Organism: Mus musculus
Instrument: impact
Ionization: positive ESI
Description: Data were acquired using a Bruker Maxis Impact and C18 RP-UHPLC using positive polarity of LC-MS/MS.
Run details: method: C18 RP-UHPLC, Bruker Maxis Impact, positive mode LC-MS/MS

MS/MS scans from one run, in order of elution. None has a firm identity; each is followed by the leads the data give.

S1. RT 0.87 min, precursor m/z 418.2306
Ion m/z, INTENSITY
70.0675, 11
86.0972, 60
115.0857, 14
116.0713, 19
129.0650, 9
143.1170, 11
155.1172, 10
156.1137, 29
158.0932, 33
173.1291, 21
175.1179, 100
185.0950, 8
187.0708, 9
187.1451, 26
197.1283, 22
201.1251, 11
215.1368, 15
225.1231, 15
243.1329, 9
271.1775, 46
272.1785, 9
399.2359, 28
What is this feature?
C17H32N5O7+; most likely C17H31N5O7 as [M+H]+. No structure assigned. This scan alone may not settle the call.
Peak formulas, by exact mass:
86.0972: C5H12N+
115.0857: C5H11N2O+
116.0713: C5H10NO2+
129.0650: C5H9N2O2+
143.1170: C7H15N2O+
155.1172: C8H15N2O+
156.1137: C7H14N3O+
158.0932: C6H12N3O2+
173.1291: C8H17N2O2+
187.0708: C7H11N2O4+
197.1283: C10H17N2O2+
201.1251: C12H15N3+•
225.1231: C11H17N2O3+ (C6H15N3O4 lost)

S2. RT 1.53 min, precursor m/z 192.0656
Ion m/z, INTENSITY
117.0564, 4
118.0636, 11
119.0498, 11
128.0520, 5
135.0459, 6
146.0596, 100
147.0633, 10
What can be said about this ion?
[M+H]+ of C10H9NO3; best candidate, uncertain: 5-hydroxyindole-3-acetic acid, O=C(O)Cc1c[nH]c2ccc(O)cc12.
Peak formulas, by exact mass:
119.0498: C8H7O+ (C2H3NO2 lost)
146.0596: C9H8NO+ (CH2O2 lost)
Structure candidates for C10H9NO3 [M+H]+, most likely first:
5-hydroxyindole-3-acetic acid, O=C(O)Cc1c[nH]c2ccc(O)cc12 (64%)
not listed (36%)

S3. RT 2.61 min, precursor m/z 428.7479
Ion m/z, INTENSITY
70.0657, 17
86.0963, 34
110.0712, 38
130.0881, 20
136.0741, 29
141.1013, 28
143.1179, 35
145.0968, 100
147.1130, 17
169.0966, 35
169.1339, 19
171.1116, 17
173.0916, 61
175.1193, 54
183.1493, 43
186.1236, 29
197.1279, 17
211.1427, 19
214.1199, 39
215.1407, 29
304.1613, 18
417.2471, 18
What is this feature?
Fragments with one fitting formula: 173.0916 C7H13N2O3+, 169.1339 C9H17N2O+, 147.1130 C6H15N2O2+, 145.0968 C6H13N2O2+, 143.1179 C7H15N2O+, 110.0712 C5H8N3+, 86.0963 C5H12N+, 70.0657 C4H8N+. Commonly read as 110.0712 (histidine immonium), 86.0963 (leucine or isoleucine immonium), 70.0657 (proline immonium), though other structures fit.

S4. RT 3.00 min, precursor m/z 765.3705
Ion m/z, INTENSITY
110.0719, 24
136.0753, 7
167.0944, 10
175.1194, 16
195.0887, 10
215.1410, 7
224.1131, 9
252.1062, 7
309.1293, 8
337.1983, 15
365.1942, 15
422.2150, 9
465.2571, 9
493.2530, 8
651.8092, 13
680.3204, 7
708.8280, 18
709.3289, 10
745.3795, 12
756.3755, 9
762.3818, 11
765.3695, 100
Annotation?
Fragments with one fitting formula: 136.0753 C8H10NO+. Commonly read as 136.0753 (tyrosine immonium), though other structures fit.

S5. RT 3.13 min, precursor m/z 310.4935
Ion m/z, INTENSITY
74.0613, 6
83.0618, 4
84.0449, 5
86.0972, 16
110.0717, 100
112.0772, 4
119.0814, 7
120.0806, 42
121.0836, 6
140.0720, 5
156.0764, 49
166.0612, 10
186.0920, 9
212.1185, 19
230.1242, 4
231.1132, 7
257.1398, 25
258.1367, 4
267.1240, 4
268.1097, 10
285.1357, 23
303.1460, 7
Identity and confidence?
No confident match or formula.

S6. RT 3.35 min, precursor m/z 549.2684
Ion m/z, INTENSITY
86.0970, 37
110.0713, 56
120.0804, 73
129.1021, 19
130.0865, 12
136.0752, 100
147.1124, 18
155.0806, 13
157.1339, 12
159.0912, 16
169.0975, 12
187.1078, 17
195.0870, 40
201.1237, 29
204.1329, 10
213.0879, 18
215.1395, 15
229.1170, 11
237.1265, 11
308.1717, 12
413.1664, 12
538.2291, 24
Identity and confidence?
Best ion formula, uncertain: C25H37N6O8+. This spectrum alone may not be enough to confirm it.
Peak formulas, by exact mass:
86.0970: C5H12N+
110.0713: C5H8N3+
129.1021: C6H13N2O+
130.0865: C6H12NO2+
136.0752: C8H10NO+
147.1124: C6H15N2O2+
155.0806: C7H11N2O2+
157.1339: C8H17N2O+
159.0912: C10H11N2+
169.0975: C8H13N2O2+
187.1078: C8H15N2O3+
201.1237: C9H17N2O3+
213.0879: C10H9N6+
215.1395: C10H19N2O3+
229.1170: C8H15N5O3+•
237.1265: C17H17O+
308.1717: C14H22N5O3+
413.1664: C17H25N4O8+ (C8H12N2 lost)

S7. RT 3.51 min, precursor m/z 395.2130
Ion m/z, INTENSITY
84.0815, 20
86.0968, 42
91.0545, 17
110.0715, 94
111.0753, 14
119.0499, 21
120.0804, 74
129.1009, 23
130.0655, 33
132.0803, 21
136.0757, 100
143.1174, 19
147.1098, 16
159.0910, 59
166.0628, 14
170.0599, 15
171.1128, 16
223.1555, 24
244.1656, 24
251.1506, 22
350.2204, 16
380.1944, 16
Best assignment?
Fragments with one fitting formula: 171.1128 C8H15N2O2+, 159.0910 C10H11N2+, 136.0757 C8H10NO+, 132.0803 C9H10N+, 130.0655 C9H8N+, 110.0715 C5H8N3+, 91.0545 C7H7+, 86.0968 C5H12N+. Commonly read as 159.0910 (tryptophan immonium), 136.0757 (tyrosine immonium), 130.0655 (indole methylene), though other structures fit.

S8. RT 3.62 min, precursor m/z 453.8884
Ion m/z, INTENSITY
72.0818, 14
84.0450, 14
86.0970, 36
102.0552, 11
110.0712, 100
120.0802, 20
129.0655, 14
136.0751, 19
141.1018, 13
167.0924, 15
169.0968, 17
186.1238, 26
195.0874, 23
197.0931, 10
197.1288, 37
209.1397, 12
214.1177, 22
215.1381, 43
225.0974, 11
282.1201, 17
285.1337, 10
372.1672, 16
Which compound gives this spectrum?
Fragments with one fitting formula: 167.0924 C7H11N4O+, 129.0655 C5H9N2O2+, 110.0712 C5H8N3+, 102.0552 C4H8NO2+, 86.0970 C5H12N+, 84.0450 C4H6NO+. Commonly read as 110.0712 (histidine immonium), 86.0970 (leucine or isoleucine immonium), though other structures fit.

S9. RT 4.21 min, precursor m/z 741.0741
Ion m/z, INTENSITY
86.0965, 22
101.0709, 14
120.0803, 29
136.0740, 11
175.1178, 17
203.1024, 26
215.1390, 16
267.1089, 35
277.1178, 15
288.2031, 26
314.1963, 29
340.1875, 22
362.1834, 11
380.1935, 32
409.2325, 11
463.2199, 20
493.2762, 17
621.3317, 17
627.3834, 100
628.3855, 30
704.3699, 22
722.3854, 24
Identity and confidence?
Fragments with one fitting formula: 101.0709 C4H9N2O+, 86.0965 C5H12N+. Commonly read as 86.0965 (leucine or isoleucine immonium), though other structures fit.

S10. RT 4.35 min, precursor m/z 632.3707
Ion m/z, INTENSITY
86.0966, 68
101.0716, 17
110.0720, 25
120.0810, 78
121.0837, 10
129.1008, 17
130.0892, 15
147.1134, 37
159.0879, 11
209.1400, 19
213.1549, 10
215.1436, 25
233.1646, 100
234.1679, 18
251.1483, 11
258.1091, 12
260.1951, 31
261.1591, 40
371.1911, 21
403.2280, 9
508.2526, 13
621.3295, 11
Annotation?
Fragments with one fitting formula: 86.0966 C5H12N+. Commonly read as 86.0966 (leucine or isoleucine immonium), though other structures fit.

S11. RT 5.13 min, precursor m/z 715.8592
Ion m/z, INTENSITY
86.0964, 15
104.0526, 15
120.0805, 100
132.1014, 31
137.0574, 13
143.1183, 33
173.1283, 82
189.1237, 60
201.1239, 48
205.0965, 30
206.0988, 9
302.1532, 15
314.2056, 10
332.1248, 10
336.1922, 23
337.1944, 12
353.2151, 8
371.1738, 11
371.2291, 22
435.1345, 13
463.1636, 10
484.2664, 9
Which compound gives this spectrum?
Fragments with one fitting formula: 173.1283 C8H17N2O2+, 143.1183 C7H15N2O+, 86.0964 C5H12N+.

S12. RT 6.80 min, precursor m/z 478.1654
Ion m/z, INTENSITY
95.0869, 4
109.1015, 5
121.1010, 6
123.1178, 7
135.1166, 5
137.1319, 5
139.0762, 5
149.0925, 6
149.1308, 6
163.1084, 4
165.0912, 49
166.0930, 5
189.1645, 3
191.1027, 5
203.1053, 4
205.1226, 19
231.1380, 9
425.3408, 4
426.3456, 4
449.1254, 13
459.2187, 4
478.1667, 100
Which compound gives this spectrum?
Fragments with one fitting formula: 165.0912 C10H13O2+, 149.0925 C5H13N2O3+, 137.1319 C10H17+, 135.1166 C10H15+, 121.1010 C9H13+, 109.1015 C8H13+.

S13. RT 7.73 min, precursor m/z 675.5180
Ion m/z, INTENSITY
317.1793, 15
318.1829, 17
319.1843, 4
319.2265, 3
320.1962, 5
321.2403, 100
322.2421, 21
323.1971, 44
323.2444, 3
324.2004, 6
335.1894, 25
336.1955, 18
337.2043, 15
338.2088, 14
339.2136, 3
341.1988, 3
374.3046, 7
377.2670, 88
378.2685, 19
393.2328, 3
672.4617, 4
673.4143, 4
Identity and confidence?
Best ion formula, uncertain: C39H72NaO7+.
Peak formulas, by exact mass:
318.1829: C19H26O4+•
321.2403: C18H34NaO3+
338.2088: C19H30O5+•
